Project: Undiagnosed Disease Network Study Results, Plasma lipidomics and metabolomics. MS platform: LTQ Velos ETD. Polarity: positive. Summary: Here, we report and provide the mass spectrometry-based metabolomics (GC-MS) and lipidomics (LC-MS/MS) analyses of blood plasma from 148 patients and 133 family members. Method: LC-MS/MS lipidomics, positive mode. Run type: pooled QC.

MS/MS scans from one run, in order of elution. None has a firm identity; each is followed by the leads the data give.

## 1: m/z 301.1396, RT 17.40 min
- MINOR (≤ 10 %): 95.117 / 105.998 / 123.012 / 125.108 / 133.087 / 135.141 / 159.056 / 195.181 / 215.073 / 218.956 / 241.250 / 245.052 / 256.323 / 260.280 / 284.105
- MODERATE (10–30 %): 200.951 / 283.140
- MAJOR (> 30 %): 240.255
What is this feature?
Tentative composition C16H22NaO4+. This ion alone may not settle the call.

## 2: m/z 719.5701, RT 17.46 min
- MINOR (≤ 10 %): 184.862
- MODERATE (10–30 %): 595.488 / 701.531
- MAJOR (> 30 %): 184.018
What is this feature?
Tentative composition C39H80N2O7P+. This scan alone may not settle the call.

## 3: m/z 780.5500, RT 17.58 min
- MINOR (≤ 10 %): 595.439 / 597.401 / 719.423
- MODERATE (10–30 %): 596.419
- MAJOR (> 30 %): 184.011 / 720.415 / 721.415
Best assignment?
The ion is C44H79NO8P+. This scan alone may not settle the call. Much of the strong signal is not assigned to this ion.

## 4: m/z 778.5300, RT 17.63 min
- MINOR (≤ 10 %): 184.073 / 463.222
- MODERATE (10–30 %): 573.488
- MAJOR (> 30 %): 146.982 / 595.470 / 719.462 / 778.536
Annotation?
Tentative composition C42H78NNaO8P+. Confidence 0.51.
Assigned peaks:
  146.982 = C2H5NaO4P+
  573.488 = C37H65O4+
  719.462 = C39H69NaO8P+ loss of C3H9N
  778.536 = precursor

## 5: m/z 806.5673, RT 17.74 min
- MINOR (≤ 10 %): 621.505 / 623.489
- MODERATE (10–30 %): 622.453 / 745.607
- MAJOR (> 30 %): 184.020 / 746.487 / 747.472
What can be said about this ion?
Tentative composition C46H81NO8P+.

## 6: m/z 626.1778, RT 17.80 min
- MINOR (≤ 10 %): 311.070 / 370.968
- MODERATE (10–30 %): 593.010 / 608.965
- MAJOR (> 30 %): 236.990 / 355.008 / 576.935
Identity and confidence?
Likely siloxane background ion. This scan alone may not settle the call. Confidence 0.93.

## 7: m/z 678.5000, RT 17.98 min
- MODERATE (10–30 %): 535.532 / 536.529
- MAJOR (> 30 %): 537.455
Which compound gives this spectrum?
Tentative composition C44H69ClNO2+. This scan alone may not settle the call. Confidence 0.70.
Assigned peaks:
  537.455 = C36H59NO2+•

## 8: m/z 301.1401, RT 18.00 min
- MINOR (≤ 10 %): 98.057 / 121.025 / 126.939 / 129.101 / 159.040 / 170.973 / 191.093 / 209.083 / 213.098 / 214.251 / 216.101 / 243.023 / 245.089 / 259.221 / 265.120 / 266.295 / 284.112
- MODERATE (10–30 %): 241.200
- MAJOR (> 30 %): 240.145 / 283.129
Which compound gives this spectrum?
Tentative composition C16H22NaO4+. This scan alone may not settle the call.

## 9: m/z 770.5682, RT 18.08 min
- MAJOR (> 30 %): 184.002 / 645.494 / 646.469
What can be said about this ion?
Tentative composition C43H81NO8P+. Likely class: Glycerophospholipids. Confidence 0.78.

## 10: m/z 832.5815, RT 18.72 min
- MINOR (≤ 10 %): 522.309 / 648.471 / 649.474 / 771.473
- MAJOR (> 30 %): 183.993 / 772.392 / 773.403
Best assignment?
The ion is C48H83NO8P+. This scan alone may not settle the call.

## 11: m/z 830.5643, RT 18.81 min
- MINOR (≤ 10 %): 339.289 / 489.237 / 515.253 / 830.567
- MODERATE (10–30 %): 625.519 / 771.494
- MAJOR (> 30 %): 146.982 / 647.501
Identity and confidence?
C46H82NNaO8P+; most likely C46H82NO8P as [M+Na]+. No structure assigned. Confidence 0.78.
Assigned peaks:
  146.982 = C2H5NaO4P+
  625.519 = C41H69O4+
  771.494 = C43H73NaO8P+ loss of C3H9N
  830.567 = precursor

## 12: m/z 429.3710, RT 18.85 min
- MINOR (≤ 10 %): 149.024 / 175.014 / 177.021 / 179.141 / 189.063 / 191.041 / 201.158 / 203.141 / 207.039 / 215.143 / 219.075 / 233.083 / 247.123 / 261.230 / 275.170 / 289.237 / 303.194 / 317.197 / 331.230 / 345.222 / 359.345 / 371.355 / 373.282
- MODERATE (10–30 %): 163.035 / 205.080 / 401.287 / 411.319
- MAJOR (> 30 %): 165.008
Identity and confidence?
The ion is C29H49O2+. This scan alone may not settle the call. Much of the strong signal is not assigned to this ion.

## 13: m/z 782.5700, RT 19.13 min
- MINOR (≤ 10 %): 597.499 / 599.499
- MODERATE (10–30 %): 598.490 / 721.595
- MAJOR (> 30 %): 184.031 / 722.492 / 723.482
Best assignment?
Tentative composition C44H81NO8P+. This scan alone may not settle the call.

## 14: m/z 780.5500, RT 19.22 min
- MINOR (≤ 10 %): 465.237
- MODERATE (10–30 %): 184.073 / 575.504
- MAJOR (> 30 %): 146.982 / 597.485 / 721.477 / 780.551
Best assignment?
C42H80NNaO8P+; most likely C42H80NO8P as [M+Na]+. No structure assigned. Likely class: Glycerophospholipids. Confidence 0.83.
Assigned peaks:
  146.982 = C2H5NaO4P+
  575.504 = C37H67O4+
  721.477 = C39H71NaO8P+ loss of C3H9N
  780.551 = precursor

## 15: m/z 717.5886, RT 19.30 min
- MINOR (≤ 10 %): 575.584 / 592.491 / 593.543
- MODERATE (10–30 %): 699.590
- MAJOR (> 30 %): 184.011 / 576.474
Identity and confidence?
Tentative composition C40H82N2O6P+.

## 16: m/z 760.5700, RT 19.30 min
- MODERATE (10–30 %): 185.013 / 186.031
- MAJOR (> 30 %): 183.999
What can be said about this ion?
Tentative composition C45H78NO8+. This scan alone may not settle the call.
